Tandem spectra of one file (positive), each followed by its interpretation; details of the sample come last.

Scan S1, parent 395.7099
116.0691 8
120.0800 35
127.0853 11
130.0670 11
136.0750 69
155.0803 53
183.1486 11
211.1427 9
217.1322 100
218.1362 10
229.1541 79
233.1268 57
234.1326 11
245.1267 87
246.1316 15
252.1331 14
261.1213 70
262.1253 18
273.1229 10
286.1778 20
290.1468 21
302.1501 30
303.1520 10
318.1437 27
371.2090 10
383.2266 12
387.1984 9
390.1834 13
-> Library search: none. Formula: undetermined. Low-mass fragments fit 120.0800 C8H10N+. Often a marker: 120.0800 (phenylalanine immonium); isomers are possible. Observed at 5.0 min.

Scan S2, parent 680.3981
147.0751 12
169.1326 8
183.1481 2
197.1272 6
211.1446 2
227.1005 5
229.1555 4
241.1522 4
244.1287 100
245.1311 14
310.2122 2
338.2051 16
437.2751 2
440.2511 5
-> Ion C32H54N7O9+, likely [M+H]+ of C32H53N7O9; structure open. (p = 0.83). Observed at 5.7 min.

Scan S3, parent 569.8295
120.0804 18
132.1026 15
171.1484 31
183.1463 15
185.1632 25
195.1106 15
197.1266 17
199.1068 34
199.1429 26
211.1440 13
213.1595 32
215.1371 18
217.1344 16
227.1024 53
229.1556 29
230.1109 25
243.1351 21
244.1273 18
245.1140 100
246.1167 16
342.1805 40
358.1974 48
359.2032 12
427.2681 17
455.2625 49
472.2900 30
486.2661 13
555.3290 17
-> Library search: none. Formula: undetermined. Low-mass fragments fit 120.0804 C8H10N+. Often a marker: 120.0804 (phenylalanine immonium); isomers are possible. Observed at 5.2 min.

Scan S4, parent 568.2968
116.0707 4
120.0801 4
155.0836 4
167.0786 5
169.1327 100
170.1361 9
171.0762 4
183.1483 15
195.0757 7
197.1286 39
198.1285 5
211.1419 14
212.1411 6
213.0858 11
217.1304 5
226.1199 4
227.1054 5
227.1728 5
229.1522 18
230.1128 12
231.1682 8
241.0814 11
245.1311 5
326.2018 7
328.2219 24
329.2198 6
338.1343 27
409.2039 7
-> Ion C26H42N5O9+, likely [M+H]+ of C26H41N5O9; structure open. Likely class: Polypeptides. (p = 0.79). Observed at 5.3 min.

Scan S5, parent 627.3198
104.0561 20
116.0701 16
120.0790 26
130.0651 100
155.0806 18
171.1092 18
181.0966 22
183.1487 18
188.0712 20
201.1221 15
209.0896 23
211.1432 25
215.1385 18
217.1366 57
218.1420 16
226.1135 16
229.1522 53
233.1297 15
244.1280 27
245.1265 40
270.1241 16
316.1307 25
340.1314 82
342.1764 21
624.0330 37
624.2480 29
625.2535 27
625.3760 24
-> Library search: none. Formula: undetermined. Low-mass fragments fit 130.0651 C9H8N+, 116.0701 C5H10NO2+. Often a marker: 130.0651 (indole methylene); isomers are possible. Observed at 5.6 min.

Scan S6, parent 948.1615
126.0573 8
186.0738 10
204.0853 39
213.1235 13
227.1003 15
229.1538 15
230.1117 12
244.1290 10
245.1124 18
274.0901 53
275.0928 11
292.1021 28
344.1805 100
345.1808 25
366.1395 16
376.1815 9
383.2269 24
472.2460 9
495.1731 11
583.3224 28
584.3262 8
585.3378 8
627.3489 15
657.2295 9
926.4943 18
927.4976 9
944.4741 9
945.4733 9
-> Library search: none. Formula: undetermined. Observed at 5.6 min.

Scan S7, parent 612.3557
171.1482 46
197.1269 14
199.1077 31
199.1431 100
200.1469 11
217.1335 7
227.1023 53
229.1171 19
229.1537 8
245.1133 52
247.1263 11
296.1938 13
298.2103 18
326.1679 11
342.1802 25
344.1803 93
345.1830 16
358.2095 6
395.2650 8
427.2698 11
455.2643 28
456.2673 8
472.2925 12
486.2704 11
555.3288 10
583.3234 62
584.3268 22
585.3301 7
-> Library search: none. Formula: undetermined. Observed at 5.2 min.

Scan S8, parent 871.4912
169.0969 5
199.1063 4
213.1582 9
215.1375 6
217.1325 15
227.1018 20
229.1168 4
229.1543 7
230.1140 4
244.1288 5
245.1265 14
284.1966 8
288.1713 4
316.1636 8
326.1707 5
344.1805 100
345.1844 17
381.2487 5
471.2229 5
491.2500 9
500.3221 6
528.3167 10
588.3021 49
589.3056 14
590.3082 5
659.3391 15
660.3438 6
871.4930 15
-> Ion C43H67N8O11+, likely [M+H]+ of C43H66N8O11; structure open. (p = 0.76). Observed at 5.0 min.

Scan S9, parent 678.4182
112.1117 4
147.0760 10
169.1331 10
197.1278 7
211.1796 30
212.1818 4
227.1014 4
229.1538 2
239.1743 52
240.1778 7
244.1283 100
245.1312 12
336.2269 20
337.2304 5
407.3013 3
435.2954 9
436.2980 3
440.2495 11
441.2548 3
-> Tentative composition C33H56N7O8+. (p = 0.56). Observed at 5.0 min.

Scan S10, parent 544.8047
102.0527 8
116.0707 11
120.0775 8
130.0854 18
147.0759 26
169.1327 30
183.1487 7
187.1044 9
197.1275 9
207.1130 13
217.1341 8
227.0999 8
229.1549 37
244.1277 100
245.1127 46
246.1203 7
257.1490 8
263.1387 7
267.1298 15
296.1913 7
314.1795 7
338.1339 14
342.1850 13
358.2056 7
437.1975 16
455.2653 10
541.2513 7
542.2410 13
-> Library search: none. Formula: undetermined. Low-mass fragments fit 147.0759 C5H11N2O3+, 116.0707 C5H10NO2+. Observed at 5.6 min.

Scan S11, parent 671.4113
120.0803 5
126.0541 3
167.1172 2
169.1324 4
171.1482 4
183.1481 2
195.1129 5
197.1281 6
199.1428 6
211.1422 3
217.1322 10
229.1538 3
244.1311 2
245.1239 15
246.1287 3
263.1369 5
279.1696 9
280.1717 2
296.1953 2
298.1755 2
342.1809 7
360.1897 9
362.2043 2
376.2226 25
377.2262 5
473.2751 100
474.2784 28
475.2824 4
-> [M+H]+ of C35H54N6O7; a weak lead is CC(C)CC(NC(=O)C(Cc1ccccc1)NC(=O)C1CCCN1C(=O)C1CCCN1C(=O)C(NC(=O)C(N)C(C)C)C(C)C)C(=O)O or something close to it. Likely class: Polypeptides. (p = 0.58). Observed at 5.1 min.
Structure candidates for C35H54N6O7 [M+H]+, most likely first: CC(C)CC(NC(=O)C(Cc1ccccc1)NC(=O)C1CCCN1C(=O)C1CCCN1C(=O)C(NC(=O)C(N)C(C)C)C(C)C)C(=O)O (0.58) | CCC(C)C(NC(=O)C(Cc1ccccc1)NC(=O)C1CCCN1C(=O)C1CCCN1C(=O)C(NC(=O)C(N)C(C)C)C(C)C)C(=O)O (in silico) (0.05) | not listed (0.37)

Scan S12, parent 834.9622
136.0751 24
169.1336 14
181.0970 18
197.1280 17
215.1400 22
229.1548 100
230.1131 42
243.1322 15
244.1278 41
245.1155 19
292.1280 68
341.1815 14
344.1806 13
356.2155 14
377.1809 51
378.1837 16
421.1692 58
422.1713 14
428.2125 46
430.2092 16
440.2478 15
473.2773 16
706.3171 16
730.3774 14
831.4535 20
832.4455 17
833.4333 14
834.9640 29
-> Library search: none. Formula: undetermined. Low-mass fragments fit 169.1336 C9H17N2O+. Observed at 5.0 min.

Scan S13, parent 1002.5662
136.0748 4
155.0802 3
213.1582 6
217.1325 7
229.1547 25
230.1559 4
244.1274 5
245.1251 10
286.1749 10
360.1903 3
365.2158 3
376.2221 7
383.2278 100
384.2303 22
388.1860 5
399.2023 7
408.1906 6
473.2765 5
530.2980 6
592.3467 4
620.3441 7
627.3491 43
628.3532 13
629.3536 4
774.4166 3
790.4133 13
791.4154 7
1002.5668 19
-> Ion C52H76N9O11+, likely [M+H]+ of C52H75N9O11; structure open. (p = 0.88). Observed at 5.3 min.

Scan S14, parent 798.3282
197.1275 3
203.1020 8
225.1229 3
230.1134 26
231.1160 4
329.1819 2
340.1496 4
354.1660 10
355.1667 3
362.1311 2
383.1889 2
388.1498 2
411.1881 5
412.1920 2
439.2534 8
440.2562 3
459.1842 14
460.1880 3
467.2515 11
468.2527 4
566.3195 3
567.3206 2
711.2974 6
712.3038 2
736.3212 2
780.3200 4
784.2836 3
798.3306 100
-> Ion C35H49N7NaO13+, likely [M+Na]+ of C35H49N7O13; structure open. This ion alone may not settle the call. (p = 0.75). Observed at 5.8 min.

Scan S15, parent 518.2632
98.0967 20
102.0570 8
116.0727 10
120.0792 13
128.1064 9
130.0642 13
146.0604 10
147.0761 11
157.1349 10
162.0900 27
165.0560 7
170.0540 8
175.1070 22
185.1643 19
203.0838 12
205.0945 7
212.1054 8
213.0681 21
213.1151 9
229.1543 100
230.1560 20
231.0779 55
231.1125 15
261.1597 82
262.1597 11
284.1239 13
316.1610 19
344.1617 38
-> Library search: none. Formula: undetermined. Low-mass fragments fit 130.0642 C9H8N+, 98.0967 C6H12N+. Observed at 5.6 min.

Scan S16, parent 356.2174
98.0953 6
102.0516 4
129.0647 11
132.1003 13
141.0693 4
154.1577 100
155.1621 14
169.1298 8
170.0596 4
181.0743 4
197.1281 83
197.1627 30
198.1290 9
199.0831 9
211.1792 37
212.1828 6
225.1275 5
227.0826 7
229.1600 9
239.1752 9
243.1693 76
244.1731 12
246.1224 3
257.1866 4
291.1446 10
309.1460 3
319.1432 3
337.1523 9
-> Tentative composition C17H30N3O5+. (p = 0.66). Observed at 5.6 min.

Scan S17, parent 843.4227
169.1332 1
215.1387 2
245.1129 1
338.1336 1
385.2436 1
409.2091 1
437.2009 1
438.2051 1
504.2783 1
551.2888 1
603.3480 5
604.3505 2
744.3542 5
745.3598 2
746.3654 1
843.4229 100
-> Ion C38H60N8NaO12+, likely [M+Na]+ of C38H60N8O12; structure open. This ion alone may not settle the call. (p = 0.82). Observed at 5.5 min.

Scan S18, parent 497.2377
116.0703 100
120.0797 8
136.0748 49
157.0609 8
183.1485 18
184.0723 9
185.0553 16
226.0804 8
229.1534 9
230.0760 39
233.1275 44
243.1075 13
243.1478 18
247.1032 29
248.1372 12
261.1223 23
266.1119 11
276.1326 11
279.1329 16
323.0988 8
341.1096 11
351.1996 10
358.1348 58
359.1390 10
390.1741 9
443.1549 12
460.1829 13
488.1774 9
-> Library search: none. Formula: undetermined. Low-mass fragments fit 120.0797 C8H10N+, 116.0703 C5H10NO2+. Observed at 5.2 min.

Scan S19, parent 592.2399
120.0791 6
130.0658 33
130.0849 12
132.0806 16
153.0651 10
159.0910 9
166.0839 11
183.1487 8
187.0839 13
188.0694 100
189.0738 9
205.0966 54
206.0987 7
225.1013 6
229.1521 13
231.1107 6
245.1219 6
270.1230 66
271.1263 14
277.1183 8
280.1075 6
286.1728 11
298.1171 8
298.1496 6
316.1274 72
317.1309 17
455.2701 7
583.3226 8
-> Tentative composition C30H34N5O8+. (p = 0.57). Observed at 5.7 min.
Structure candidates, most likely first: O=C(O)CCC(NC(=O)C(Cc1c[nH]c2ccccc12)NC(=O)C1CCC(=O)N1)C(=O)NC(Cc1ccccc1)C(=O)O as [M+H]+ (in silico) (0.06) | NC(CCC(=O)O)C(=O)NC(Cc1c[nH]c2ccccc12)C(=O)NC(CCC(=O)O)C(=O)NC(Cc1ccccc1)C(=O)O as [M+H-H2O]+ (in silico) (0.04) | not listed (0.90)

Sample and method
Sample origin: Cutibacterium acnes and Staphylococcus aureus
MS platform: maXis
This injection: treatment: coculture; material: culture supernatant XAD16 extract; setting: anaerobic culture; medium: BHI liquid medium; method: C18 reversed phase, ESI positive, maXis Q-TOF; strain: KPA171202 and JE2
Study: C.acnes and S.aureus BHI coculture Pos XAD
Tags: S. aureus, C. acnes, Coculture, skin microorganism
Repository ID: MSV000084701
